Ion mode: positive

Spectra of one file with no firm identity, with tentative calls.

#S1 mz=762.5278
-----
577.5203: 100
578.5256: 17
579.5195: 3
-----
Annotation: Composition C40H77NO10P+; not identified further. Class: Glycerophospholipids.
Peaks:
577.5203: C37H69O4+

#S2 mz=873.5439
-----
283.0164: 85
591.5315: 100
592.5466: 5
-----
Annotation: Probably PI 35:1, C44H83O13P, as [M+Na]+.

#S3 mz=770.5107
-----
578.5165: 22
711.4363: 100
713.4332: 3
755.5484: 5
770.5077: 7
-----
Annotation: Best ion formula, uncertain: C43H74NNaO7P+.
Peaks:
770.5077: C43H74NNaO7P+ precursor
711.4363: C40H65NaO7P+ (loss of C3H9N)

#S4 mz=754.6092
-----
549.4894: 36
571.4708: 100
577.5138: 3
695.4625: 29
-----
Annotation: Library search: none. Candidate ion formulas, none certain: C44H85NO6P+, score 0.41.

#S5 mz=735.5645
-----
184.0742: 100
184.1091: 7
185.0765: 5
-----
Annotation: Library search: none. Candidate ion formulas, none certain: C39H80N2O8P+, score 0.20.

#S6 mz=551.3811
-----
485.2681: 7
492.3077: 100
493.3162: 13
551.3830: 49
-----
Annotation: Best ion formula, uncertain: C30H55N4OS2+.
Peaks:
551.3830: C30H55N4OS2+ precursor
493.3162: C27H47N3OS2+•
492.3077: C27H46N3OS2+ (loss of C3H9N)

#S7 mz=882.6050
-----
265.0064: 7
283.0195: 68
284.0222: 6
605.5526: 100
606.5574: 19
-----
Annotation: Best ion formula, uncertain: C45H89NO13P+.

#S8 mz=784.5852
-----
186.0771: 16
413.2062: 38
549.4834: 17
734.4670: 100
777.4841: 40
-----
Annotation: Best ion formula, uncertain: C44H83NO8P+. Some main peaks are unassigned, so the spectrum may be mixed.

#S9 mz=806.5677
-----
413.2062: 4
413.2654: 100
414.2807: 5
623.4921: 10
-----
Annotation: Best ion formula, uncertain: C44H82NNaO8P+.
Peaks:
413.2062: C19H35NaO6P+

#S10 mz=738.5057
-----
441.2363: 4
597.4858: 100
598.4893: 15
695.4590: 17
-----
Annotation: Ion C39H74NNaO8P+, likely [M+Na]+ of C39H74NO8P; structure open. Class: Glycerophospholipids.
Peaks:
695.4590: C37H69NaO8P+ (loss of C2H5N)
441.2363: C21H39NaO6P+

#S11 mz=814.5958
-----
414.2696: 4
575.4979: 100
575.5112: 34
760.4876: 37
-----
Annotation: Ion C45H85NO9P+, likely [M+H]+ of C45H84NO9P; structure open.
Structure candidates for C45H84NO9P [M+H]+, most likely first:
CCCCCCC=CC=CCCCCCCCC(=O)OC(COC(=O)CCCCCCCCCCCCCCC)COP(=O)(O)OCCNC(=O)CCCCC (0.13)
CCCCCC=CCC=CCCCCCCCC(=O)OC(COC(=O)CCCCCCCCCCCCCCC)COP(=O)(O)OCCNC(=O)CCCCC (0.03)
other (0.84)

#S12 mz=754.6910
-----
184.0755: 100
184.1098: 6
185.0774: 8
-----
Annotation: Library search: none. Candidate ion formulas, none certain: C46H92NO6+, score 0.55. The first would be C46H88O6 as [M+NH4]+.

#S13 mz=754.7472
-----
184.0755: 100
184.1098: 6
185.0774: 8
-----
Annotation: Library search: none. Candidate ion formulas, none certain: C51H96NO2+, score 0.11.

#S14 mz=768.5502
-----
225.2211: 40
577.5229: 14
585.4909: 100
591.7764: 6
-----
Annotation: Best ion formula, uncertain: C41H80NNaO8P+.
Peaks:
585.4909: C38H65O4+
577.5229: C40H67NO+•
225.2211: C15H29O+

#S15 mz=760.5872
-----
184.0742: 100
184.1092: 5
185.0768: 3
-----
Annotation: Ion C42H83NO8P+, likely [M+H]+ of C42H82NO8P; structure open.
Peaks:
184.1092: C6H19NO3P+
184.0742: C5H15NO4P+

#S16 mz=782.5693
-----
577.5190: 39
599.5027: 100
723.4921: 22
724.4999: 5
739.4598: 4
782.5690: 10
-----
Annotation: Probably PC 34:1, C42H82NO8P, as [M+Na]+.
Peaks:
782.5690: C42H82NNaO8P+ precursor
723.4921: C39H73NaO8P+ (loss of C3H9N)
